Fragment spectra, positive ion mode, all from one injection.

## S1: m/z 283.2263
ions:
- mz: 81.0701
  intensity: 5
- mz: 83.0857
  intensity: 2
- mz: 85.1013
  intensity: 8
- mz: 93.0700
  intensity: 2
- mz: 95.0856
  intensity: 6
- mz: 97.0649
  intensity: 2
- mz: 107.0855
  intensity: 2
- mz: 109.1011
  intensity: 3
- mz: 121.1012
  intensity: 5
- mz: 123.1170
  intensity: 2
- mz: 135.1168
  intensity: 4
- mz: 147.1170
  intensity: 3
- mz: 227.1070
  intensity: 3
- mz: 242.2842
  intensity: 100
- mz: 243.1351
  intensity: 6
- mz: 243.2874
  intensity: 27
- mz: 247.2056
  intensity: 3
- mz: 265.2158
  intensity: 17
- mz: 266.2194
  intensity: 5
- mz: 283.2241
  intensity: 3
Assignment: Tentative composition C17H31O3+. Much of the strong signal is not assigned to this ion. tR 619 s.

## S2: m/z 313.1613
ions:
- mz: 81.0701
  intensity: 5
  ann: "C6H9+"
- mz: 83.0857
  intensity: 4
  ann: "C6H11+"
- mz: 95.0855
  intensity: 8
  ann: "C7H11+"
- mz: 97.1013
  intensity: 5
  ann: "C7H13+"
- mz: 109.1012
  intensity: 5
  ann: "C8H13+"
- mz: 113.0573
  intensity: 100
  ann: "C4H10NaO2+"
- mz: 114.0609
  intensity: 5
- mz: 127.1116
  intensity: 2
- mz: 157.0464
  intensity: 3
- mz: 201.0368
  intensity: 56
  ann: "C6H10NaO6+"
- mz: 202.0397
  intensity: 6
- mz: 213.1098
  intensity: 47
  ann: "C9H18NaO4+"
- mz: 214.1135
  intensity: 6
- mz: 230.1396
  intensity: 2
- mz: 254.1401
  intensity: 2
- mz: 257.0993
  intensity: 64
  ann: "C10H18NaO6+ loss of C4H8"
- mz: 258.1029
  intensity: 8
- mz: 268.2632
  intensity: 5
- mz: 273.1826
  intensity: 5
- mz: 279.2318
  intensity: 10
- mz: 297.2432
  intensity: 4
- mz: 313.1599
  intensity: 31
  ann: "C14H26NaO6+ precursor"
Assignment: C14H26NaO6+; most likely C14H26O6 as [M+Na]+. No structure assigned. tR 619 s.
Chance of each structure for C14H26O6 [M+Na]+: 14% CC(C)(C)OC(=O)OCCCCOC(=O)OC(C)(C)C (in silico) | 86% none of these

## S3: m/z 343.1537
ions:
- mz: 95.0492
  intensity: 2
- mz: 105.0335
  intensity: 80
  ann: "C7H5O+"
- mz: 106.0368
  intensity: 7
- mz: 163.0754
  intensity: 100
  ann: "C10H11O2+"
- mz: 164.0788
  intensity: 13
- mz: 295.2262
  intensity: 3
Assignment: [M+H]+ of C20H22O5; best candidate, uncertain: Di(propylene glycol) dibenzoate, CC(COCC(C)OC(=O)c1ccccc1)OC(=O)c1ccccc1. tR 627 s.
Chance of each structure for C20H22O5 [M+H]+: 61% Di(propylene glycol) dibenzoate, CC(COCC(C)OC(=O)c1ccccc1)OC(=O)c1ccccc1 | 11% 2-(2-benzoyloxypropoxy)propyl benzoate, CC(COC(=O)c1ccccc1)OCC(C)OC(=O)c1ccccc1 | 10% 3-(3-benzoyloxypropoxy)propyl benzoate, O=C(OCCCOCCCOC(=O)c1ccccc1)c1ccccc1 | 9% 2-(1-benzoyloxypropan-2-yloxy)propyl benzoate, CC(COC(=O)c1ccccc1)OC(C)COC(=O)c1ccccc1 | 9% none of these

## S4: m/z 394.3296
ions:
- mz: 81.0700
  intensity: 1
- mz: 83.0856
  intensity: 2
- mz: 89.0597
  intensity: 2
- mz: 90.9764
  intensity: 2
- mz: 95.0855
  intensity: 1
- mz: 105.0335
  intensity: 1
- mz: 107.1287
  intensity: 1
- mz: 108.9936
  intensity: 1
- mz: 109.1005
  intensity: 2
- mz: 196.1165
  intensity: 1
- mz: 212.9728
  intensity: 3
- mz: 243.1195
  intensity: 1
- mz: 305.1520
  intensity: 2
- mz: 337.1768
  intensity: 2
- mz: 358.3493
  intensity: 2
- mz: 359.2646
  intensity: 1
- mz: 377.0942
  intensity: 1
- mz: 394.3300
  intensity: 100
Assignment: Tentative composition C24H44NO3+. A better scan would help confirm this. tR 624 s.

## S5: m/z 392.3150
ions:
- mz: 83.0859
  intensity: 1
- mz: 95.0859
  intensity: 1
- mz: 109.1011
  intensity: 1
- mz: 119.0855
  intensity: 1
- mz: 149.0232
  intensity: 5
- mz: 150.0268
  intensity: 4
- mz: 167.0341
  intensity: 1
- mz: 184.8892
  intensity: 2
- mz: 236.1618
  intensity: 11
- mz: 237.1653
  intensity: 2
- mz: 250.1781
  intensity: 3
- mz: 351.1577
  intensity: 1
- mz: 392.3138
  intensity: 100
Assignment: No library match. No formula scored well. Low-mass fragments fit 119.0855 C9H11+, 109.1011 C8H13+, 95.0859 C7H11+. tR 629 s.

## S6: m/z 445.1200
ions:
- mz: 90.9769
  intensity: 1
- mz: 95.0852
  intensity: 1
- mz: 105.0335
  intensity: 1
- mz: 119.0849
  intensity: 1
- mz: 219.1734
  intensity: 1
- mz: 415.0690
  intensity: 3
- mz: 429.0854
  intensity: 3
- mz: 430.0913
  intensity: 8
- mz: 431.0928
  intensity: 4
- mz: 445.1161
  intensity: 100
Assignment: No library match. No formula scored well. Low-mass fragments fit 119.0849 C9H11+, 95.0852 C7H11+. tR 614 s.

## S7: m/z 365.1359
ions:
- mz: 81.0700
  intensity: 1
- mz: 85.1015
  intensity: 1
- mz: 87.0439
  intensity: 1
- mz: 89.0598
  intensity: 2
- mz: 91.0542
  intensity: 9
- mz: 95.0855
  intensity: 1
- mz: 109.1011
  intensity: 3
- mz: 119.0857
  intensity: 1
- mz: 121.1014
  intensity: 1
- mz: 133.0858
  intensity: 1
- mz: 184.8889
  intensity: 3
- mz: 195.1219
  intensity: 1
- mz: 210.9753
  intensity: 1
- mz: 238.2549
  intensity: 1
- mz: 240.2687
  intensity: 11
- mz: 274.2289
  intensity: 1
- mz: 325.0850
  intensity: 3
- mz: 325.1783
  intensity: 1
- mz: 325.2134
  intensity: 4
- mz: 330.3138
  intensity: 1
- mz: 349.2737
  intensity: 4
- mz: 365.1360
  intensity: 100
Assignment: Tentative composition C20H22NaO5+. Another ion of the same compound would help confirm this. tR 620 s.

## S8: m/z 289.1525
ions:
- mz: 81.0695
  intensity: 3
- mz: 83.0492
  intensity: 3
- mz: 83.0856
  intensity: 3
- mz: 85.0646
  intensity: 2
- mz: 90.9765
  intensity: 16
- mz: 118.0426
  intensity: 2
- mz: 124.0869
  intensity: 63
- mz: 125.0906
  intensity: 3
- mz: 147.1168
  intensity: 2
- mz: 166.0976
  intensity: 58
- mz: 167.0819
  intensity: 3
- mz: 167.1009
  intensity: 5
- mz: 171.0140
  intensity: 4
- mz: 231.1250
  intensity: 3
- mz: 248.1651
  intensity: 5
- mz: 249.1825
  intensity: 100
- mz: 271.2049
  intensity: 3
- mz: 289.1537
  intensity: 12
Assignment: Tentative composition C12H27NaO4P+. Another ion of the same compound would help confirm this. tR 615 s.

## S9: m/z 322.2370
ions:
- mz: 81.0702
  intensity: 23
  ann: "C6H9+"
- mz: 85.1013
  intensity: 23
  ann: "C6H13+"
- mz: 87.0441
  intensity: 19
  ann: "C4H7O2+"
- mz: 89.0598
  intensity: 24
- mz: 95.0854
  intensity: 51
  ann: "C7H11+"
- mz: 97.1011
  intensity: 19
  ann: "C7H13+"
- mz: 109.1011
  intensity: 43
  ann: "C8H13+"
- mz: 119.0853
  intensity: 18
  ann: "C9H11+"
- mz: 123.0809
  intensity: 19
  ann: "C8H11O+"
- mz: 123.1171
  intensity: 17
  ann: "C9H15+"
- mz: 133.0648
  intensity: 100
  ann: "C9H9O+"
- mz: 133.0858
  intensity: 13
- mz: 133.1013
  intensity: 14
  ann: "C10H13+"
- mz: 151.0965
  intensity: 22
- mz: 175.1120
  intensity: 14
  ann: "C12H15O+"
- mz: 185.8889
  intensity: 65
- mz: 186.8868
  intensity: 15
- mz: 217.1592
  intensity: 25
  ann: "C15H21O+"
- mz: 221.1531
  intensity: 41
  ann: "C14H21O2+"
- mz: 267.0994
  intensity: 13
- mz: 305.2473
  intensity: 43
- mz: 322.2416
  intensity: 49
  ann: "C19H32NO3+ precursor"
Assignment: Tentative composition C19H32NO3+. tR 622 s.

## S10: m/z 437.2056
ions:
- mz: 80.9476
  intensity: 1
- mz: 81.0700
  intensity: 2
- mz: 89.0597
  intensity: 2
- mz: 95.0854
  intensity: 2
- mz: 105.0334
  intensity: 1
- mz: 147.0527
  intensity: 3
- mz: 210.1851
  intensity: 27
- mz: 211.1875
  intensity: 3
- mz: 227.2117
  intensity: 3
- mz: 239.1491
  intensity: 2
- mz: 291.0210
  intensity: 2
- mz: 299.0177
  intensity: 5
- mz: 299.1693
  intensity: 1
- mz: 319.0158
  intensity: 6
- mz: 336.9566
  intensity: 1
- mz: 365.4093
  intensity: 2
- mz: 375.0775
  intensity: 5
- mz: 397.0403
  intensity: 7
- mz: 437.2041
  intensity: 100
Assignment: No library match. No formula scored well. Low-mass fragments fit 95.0854 C7H11+, 89.0597 C4H9O2+, 81.0700 C6H9+. tR 624 s.

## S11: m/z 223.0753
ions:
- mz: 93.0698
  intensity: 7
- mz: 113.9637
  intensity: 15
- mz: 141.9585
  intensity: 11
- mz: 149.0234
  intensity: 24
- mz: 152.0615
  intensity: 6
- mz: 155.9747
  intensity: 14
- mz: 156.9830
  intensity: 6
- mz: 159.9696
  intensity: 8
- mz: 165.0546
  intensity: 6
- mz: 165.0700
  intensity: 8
  ann: "C13H9+ loss of C2H2O2"
- mz: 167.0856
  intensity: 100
  ann: "C13H11+ loss of C2O2"
- mz: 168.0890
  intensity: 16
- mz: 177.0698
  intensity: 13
  ann: "C14H9+ loss of CH2O2"
- mz: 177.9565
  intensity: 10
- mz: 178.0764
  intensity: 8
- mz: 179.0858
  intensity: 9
  ann: "C14H11+ loss of CO2"
- mz: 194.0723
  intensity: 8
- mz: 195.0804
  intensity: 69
  ann: "C14H11O+ loss of CO"
- mz: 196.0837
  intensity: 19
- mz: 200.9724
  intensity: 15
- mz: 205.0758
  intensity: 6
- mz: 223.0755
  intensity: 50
  ann: "C15H11O2+ precursor"
Assignment: C15H11O2+; most likely C15H10O2 as [M+H]+. No structure assigned. tR 614 s.

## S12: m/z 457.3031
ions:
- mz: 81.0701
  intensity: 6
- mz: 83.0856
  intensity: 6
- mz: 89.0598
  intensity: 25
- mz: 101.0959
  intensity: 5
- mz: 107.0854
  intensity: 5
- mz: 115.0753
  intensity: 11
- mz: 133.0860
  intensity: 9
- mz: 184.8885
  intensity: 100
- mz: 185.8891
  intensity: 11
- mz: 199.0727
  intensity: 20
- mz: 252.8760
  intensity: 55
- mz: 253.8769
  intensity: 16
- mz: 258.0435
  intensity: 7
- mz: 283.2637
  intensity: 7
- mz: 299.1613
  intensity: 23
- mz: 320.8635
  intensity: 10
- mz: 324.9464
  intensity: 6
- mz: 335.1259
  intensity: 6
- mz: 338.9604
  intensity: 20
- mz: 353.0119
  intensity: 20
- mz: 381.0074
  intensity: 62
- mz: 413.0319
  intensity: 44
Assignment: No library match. No formula scored well. Low-mass fragments fit 107.0854 C8H11+, 89.0598 C4H9O2+, 83.0856 C6H11+, 81.0701 C6H9+. Commonly read as 89.0598 (polyethylene glycol unit), though other structures fit. tR 625 s.

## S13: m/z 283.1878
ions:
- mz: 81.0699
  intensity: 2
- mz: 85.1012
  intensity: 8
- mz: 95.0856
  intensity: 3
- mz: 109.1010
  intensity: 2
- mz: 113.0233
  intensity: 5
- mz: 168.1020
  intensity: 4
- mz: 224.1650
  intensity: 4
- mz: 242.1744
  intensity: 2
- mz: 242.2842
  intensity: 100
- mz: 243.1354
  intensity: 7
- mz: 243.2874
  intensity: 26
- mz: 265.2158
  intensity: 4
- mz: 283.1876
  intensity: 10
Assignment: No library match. No formula scored well. Low-mass fragments fit 85.1012 C6H13+. tR 620 s.

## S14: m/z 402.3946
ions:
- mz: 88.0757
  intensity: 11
  ann: "C4H10NO+"
- mz: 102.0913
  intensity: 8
  ann: "C5H12NO+"
- mz: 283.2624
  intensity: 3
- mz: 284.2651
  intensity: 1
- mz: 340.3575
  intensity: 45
  ann: "C22H46NO+ loss of C2H6O2"
- mz: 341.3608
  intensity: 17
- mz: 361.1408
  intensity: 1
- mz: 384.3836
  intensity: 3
  ann: "C24H50NO2+ loss of H2O"
- mz: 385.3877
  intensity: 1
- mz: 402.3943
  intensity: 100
  ann: "C24H52NO3+ precursor"
Assignment: [M+H]+ of C24H51NO3; a weak lead is 2-[2-(2-hydroxyethoxy)ethyl-octadecylamino]ethanol, CCCCCCCCCCCCCCCCCCN(CCO)CCOCCO or something close to it. Class: Organonitrogen compounds. tR 623 s.
Chance of each structure for C24H51NO3 [M+H]+: 68% 2-[2-(2-hydroxyethoxy)ethyl-octadecylamino]ethanol, CCCCCCCCCCCCCCCCCCN(CCO)CCOCCO | 32% none of these

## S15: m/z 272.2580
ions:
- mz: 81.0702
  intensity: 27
  ann: "C6H9+"
- mz: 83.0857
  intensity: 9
  ann: "C6H11+"
- mz: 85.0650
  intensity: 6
  ann: "C5H9O+"
- mz: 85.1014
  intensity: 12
  ann: "C6H13+"
- mz: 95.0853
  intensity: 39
  ann: "C7H11+"
- mz: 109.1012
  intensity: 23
  ann: "C8H13+"
- mz: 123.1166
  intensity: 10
  ann: "C9H15+"
- mz: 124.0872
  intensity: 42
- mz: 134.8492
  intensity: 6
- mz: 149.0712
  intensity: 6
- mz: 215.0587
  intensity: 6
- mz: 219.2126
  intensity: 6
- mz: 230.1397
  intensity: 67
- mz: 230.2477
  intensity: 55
  ann: "C14H32NO+ loss of C2H2O"
- mz: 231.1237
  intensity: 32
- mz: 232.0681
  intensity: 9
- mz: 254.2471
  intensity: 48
  ann: "C16H32NO+ loss of H2O"
- mz: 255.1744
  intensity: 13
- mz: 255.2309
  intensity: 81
  ann: "C16H31O2+ loss of NH3"
- mz: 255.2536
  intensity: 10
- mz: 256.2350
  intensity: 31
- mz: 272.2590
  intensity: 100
  ann: "C16H34NO2+ precursor"
Assignment: [M+H]+ of C16H33NO2; probably Myristoyl Ethanolamide, CCCCCCCCCCCCCC(=O)NCCO or a near isomer. tR 628 s.
Chance of each structure for C16H33NO2 [M+H]+: 34% Myristoyl Ethanolamide, CCCCCCCCCCCCCC(=O)NCCO | 3% N-(3-hydroxypropyl)tridecanamide, CCCCCCCCCCCCC(=O)NCCCO | 63% none of these

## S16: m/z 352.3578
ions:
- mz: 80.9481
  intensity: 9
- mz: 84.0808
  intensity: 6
  ann: "C5H10N+"
- mz: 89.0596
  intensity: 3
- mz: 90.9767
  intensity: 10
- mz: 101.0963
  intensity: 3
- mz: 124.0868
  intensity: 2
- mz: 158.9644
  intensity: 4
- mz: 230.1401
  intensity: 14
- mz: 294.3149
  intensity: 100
  ann: "C20H40N+ loss of C3H6O"
- mz: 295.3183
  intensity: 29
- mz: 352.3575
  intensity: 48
  ann: "C23H46NO+ precursor"
Assignment: Tentative composition C23H46NO+. tR 623 s.
Chance of each structure for C23H45NO [M+H]+: 18% 4-[8-(2-octylcyclopropyl)octylamino]butan-2-one, CCCCCCCCC1CC1CCCCCCCCNCCC(C)=O | 4% 2-[bis(5-methyl-2-propan-2-ylcyclohexyl)amino]propan-2-ol, CC1CCC(C(C)C)C(N(C2CC(C)CCC2C(C)C)C(C)(C)O)C1 | 3% 21-(methylamino)docos-21-en-2-one, C=C(CCCCCCCCCCCCCCCCCCC(C)=O)NC | 75% none of these

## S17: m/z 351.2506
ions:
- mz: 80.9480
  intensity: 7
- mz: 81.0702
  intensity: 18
  ann: "C6H9+"
- mz: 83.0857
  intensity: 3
  ann: "C6H11+"
- mz: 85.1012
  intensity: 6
  ann: "C6H13+"
- mz: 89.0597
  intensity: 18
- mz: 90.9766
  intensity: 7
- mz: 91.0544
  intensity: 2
  ann: "C7H7+"
- mz: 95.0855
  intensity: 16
  ann: "C7H11+"
- mz: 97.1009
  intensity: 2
  ann: "C7H13+"
- mz: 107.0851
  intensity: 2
  ann: "C8H11+"
- mz: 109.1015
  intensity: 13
  ann: "C8H13+"
- mz: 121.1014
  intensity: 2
  ann: "C9H13+"
- mz: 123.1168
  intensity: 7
  ann: "C9H15+"
- mz: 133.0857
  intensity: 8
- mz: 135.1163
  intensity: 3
  ann: "C10H15+"
- mz: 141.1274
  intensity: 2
  ann: "C9H17O+"
- mz: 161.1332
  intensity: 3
  ann: "C12H17+"
- mz: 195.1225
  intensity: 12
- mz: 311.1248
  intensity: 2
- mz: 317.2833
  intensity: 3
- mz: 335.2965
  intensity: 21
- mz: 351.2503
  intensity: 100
  ann: "C19H36NaO4+ precursor"
Assignment: C19H36NaO4+; most likely C19H36O4 as [M+Na]+. No structure assigned. tR 617 s.

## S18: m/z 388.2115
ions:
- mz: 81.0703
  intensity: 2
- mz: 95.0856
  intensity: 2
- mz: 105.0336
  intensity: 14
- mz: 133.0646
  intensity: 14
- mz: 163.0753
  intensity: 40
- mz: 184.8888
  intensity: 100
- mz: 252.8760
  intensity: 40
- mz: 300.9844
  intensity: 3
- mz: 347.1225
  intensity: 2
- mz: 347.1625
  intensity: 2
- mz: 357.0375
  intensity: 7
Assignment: Ion formula C22H30NO5+; adduct and structure open. A better scan would help confirm this. Much of the strong signal is not assigned to this ion. tR 627 s.

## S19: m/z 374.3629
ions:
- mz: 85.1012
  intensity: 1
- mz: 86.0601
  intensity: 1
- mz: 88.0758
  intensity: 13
  ann: "C4H10NO+"
- mz: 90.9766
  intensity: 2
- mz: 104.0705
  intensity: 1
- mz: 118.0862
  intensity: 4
  ann: "C5H12NO2+"
- mz: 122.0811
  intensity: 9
  ann: "C4H12NO3+"
- mz: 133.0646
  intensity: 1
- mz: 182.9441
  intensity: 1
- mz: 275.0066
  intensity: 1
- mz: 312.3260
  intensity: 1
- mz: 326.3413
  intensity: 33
  ann: "C21H44NO+ loss of CH4O2"
- mz: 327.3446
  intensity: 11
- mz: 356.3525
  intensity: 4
  ann: "C22H46NO2+ loss of H2O"
- mz: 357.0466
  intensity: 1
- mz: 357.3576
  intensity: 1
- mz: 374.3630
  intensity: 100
  ann: "C22H48NO3+ precursor"
Assignment: [M+H]+ of C22H47NO3; a weak lead is N,N-bis(2-hydroxyethyl)octadecan-1-amine oxide, CCCCCCCCCCCCCCCCCC[N+]([O-])(CCO)CCO or something close to it. Class: Organonitrogen compounds. tR 623 s.
Chance of each structure for C22H47NO3 [M+H]+: 64% N,N-bis(2-hydroxyethyl)octadecan-1-amine oxide, CCCCCCCCCCCCCCCCCC[N+]([O-])(CCO)CCO | 36% none of these

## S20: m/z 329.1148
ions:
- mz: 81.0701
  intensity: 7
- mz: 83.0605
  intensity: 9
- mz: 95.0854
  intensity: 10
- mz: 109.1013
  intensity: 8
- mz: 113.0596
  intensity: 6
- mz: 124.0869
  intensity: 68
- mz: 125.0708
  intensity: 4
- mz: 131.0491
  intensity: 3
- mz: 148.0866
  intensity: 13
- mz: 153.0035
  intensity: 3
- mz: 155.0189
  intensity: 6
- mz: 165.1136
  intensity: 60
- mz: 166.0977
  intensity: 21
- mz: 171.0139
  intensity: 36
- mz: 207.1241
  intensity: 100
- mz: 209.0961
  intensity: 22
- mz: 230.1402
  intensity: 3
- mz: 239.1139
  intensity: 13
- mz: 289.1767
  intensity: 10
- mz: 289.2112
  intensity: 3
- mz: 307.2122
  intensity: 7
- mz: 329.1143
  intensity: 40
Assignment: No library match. No formula scored well. Low-mass fragments fit 148.0866 C8H10N3+, 124.0869 C6H10N3+, 109.1013 C8H13+, 95.0854 C7H11+, 83.0605 C4H7N2+, 81.0701 C6H9+. tR 622 s.

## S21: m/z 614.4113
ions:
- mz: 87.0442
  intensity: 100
  ann: "C4H7O2+"
- mz: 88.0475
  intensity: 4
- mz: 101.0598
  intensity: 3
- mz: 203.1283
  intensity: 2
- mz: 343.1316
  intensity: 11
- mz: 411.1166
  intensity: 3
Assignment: Tentative composition C29H60NO12+. tR 615 s.

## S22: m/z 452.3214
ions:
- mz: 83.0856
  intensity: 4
  ann: "C6H11+"
- mz: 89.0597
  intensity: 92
  ann: "C4H9O2+"
- mz: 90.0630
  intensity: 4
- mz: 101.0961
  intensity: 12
  ann: "C6H13O+"
- mz: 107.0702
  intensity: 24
  ann: "C4H11O3+"
- mz: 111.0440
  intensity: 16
  ann: "C6H7O2+"
- mz: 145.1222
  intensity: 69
  ann: "C8H17O2+"
- mz: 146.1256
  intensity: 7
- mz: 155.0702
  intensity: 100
  ann: "C8H11O3+"
- mz: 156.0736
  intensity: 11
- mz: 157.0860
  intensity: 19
  ann: "C8H13O3+"
- mz: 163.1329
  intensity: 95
  ann: "C8H19O3+"
- mz: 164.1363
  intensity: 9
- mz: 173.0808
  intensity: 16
  ann: "C8H13O4+"
- mz: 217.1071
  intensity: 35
  ann: "C10H17O5+"
- mz: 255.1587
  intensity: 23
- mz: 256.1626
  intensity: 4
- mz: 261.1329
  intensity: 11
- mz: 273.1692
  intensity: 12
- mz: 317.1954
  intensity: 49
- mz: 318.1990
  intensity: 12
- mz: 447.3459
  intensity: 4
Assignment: [M+NH4]+ of C22H42O8; best candidate, uncertain: Bis[2-(2-butoxyethoxy)ethyl] hexandioate, CCCCOCCOCCOC(=O)CCCCC(=O)OCCOCCOCCCC. tR 618 s.
Chance of each structure for C22H42O8 [M+NH4]+: 70% Bis[2-(2-butoxyethoxy)ethyl] hexandioate, CCCCOCCOCCOC(=O)CCCCC(=O)OCCOCCOCCCC | 3% bis[2-(2-butoxyethoxy)ethyl] 2-propylpropanedioate, CCCCOCCOCCOC(=O)C(CCC)C(=O)OCCOCCOCCCC | 27% none of these

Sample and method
Instrument: Q Exactive
Sample: run type: blank; method: positive mode
Dataset: Marine DOM Hawaii K-Bay Survey
Repository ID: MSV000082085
